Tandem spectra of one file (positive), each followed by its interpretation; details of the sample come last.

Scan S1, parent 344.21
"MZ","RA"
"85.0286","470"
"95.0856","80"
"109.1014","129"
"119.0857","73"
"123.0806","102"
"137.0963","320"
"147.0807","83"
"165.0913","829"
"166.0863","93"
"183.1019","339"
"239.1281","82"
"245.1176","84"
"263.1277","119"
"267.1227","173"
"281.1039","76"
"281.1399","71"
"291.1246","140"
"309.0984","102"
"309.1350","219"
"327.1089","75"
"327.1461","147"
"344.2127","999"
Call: Small ions: 165.0913 C10H13O2+, 137.0963 C9H13O+, 123.0806 C8H11O+, 119.0857 C9H11+, 109.1014 C8H13+, 95.0856 C7H11+, 85.0286 C4H5O2+. RT = 268 s

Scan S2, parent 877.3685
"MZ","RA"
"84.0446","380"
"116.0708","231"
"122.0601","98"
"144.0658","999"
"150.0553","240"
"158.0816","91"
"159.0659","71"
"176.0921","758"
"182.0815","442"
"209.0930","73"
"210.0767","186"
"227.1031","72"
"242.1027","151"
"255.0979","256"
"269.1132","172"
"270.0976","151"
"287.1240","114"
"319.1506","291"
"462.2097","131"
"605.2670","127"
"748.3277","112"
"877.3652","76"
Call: Small ions: 159.0659 C7H11O4+, 158.0816 C7H12NO3+, 144.0658 C6H10NO3+, 122.0601 C7H8NO+, 116.0708 C5H10NO2+, 84.0446 C4H6NO+. RT = 273 s

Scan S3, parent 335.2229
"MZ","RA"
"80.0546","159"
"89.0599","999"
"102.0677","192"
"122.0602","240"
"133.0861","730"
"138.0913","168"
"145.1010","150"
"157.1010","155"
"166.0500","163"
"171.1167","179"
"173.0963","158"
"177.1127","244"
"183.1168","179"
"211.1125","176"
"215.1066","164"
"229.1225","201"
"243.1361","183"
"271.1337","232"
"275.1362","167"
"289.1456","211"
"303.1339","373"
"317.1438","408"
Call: Small ions: 171.1167 C13H15+, 157.1010 C12H13+, 145.1010 C11H13+, 133.0861 C6H13O3+, 122.0602 C7H8NO+, 89.0599 C4H9O2+. RT = 285 s

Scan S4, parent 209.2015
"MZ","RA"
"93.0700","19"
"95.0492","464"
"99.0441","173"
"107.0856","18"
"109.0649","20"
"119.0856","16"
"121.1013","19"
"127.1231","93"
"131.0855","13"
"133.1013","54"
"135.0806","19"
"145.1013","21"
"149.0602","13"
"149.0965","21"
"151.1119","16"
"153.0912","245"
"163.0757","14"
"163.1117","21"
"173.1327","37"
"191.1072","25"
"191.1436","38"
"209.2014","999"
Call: Small ions: 127.1231 C7H15N2+. RT = 341 s

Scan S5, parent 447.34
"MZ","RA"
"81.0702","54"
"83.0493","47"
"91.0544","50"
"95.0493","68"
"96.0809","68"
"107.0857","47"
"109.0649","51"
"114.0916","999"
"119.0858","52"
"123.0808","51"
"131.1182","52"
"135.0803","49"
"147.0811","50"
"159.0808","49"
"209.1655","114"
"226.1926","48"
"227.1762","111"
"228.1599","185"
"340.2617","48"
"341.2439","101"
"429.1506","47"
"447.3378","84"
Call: Small ions: 131.1182 C6H15N2O+, 123.0808 C8H11O+, 119.0858 C9H11+, 114.0916 C6H12NO+, 109.0649 C7H9O+, 96.0809 C6H10N+, 95.0493 C6H7O+, 81.0702 C6H9+. RT = 362 s

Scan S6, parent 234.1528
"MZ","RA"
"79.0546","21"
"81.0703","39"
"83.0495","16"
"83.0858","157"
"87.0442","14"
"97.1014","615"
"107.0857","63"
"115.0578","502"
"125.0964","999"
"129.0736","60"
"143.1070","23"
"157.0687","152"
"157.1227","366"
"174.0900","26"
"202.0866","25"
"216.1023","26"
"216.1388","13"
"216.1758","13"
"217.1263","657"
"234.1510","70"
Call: Small ions: 157.1227 C9H17O2+, 97.1014 C7H13+, 83.0858 C6H11+. RT = 371 s

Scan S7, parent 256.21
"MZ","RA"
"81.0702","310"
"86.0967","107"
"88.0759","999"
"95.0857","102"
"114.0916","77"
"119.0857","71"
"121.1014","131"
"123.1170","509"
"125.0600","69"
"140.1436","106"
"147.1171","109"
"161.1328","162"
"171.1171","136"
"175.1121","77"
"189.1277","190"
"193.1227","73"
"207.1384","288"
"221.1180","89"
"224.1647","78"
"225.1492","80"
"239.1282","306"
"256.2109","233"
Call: Small ions: 140.1436 C9H18N+, 123.1170 C9H15+, 95.0857 C7H11+, 86.0967 C5H12N+, 81.0702 C6H9+. RT = 372 s

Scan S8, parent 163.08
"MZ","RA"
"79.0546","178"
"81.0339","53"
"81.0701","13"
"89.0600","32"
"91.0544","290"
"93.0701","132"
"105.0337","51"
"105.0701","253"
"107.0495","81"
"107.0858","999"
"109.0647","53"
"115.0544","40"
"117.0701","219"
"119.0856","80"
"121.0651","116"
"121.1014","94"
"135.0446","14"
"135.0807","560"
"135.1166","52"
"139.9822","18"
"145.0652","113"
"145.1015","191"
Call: No confident match or formula. RT = 376 s

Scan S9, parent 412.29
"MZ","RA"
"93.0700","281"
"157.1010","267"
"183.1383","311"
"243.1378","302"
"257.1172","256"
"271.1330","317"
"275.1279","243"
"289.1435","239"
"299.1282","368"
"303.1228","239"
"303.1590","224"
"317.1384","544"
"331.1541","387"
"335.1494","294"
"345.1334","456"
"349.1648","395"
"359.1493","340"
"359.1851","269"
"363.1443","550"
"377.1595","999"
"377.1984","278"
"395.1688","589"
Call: Small ions: 157.1010 C12H13+, 93.0700 C7H9+. RT = 404 s

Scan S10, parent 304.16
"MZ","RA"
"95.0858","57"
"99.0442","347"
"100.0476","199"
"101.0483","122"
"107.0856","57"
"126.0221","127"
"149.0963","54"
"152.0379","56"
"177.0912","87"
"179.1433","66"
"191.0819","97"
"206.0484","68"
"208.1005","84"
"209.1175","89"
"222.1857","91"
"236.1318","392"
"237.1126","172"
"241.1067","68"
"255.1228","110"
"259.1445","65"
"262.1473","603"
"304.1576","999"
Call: Small ions: 99.0442 C5H7O2+, 95.0858 C7H11+. RT = 410 s

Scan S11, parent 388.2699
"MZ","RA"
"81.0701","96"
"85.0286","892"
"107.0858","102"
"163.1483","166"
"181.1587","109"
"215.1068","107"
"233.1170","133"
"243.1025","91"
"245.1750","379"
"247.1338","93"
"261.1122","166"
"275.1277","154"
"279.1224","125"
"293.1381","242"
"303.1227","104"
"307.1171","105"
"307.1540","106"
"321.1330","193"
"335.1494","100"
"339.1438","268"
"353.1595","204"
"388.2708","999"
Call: Small ions: 163.1483 C12H19+, 107.0858 C8H11+, 85.0286 C4H5O2+, 81.0701 C6H9+. RT = 413 s

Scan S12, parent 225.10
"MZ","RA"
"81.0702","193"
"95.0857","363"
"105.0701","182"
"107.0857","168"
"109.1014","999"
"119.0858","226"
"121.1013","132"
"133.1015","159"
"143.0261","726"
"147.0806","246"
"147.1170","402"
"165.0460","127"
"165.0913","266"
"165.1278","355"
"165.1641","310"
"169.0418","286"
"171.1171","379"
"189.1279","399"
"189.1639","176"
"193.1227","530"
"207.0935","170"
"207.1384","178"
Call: Small ions: 165.0913 C10H13O2+, 133.1015 C10H13+, 121.1013 C9H13+, 119.0858 C9H11+, 109.1014 C8H13+, 107.0857 C8H11+, 105.0701 C8H9+, 95.0857 C7H11+, 81.0702 C6H9+. RT = 496 s

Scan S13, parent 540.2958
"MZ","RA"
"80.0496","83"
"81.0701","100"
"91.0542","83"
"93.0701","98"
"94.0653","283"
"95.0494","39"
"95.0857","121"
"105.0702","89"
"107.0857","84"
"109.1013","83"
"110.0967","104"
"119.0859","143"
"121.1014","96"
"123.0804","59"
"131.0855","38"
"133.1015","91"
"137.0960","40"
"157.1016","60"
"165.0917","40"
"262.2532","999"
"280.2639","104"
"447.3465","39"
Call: Small ions: 157.1016 C12H13+, 133.1015 C10H13+, 123.0804 C8H11O+, 121.1014 C9H13+, 119.0859 C9H11+, 110.0967 C7H12N+, 109.1013 C8H13+, 107.0857 C8H11+, 105.0702 C8H9+, 95.0857 C7H11+, 94.0653 C6H8N+, 93.0701 C7H9+, 91.0542 C7H7+, 81.0701 C6H9+, 80.0496 C5H6N+. RT = 536 s

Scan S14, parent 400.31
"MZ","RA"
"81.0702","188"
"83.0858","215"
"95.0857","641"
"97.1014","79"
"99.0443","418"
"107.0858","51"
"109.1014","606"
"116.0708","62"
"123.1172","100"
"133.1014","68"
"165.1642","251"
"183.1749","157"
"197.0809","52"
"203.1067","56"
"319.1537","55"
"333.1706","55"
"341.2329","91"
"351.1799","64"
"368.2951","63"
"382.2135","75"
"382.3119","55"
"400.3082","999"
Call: Small ions: 165.1642 C12H21+, 133.1014 C10H13+, 123.1172 C9H15+, 116.0708 C5H10NO2+, 109.1014 C8H13+, 107.0858 C8H11+, 99.0443 C5H7O2+, 97.1014 C7H13+, 95.0857 C7H11+, 83.0858 C6H11+, 81.0702 C6H9+. RT = 569 s

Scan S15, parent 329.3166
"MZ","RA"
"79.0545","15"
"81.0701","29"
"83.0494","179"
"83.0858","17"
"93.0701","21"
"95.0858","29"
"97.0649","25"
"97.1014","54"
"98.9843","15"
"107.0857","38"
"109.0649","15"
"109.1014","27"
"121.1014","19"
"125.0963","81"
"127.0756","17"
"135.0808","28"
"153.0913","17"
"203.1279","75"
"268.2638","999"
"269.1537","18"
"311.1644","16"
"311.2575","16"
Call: Small ions: 125.0963 C8H13O+, 97.1014 C7H13+, 83.0494 C5H7O+. RT = 580 s

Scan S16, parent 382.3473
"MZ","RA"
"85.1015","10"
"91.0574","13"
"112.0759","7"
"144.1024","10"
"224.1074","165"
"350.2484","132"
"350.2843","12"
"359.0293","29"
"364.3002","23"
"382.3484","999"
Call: Small ions: 144.1024 C7H14NO2+, 85.1015 C6H13+. RT = 690 s

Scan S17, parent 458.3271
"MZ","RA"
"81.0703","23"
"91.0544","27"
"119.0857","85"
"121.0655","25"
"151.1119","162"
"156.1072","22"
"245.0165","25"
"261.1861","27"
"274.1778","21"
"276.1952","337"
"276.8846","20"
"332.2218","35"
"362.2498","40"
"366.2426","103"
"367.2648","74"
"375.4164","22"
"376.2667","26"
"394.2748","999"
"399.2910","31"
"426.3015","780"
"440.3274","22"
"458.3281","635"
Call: Small ions: 151.1119 C10H15O+, 119.0857 C9H11+. RT = 722 s

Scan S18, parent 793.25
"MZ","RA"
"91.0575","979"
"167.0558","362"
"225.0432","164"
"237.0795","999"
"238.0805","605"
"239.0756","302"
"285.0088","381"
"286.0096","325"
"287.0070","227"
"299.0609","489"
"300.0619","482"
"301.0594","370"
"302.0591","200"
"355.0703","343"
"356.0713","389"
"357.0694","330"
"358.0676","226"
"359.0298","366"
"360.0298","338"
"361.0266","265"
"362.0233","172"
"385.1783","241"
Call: Unassigned. RT = 768 s

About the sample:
Source given for the study: environmental samples
MS platform: Q Exactive
Preparation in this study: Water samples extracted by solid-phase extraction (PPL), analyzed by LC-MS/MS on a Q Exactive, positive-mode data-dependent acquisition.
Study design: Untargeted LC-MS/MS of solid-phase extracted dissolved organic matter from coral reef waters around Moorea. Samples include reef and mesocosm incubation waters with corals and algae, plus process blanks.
Extract: solid-phase extraction (PPL)
Material: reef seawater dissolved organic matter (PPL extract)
Setting: coral reef, Moorea
Data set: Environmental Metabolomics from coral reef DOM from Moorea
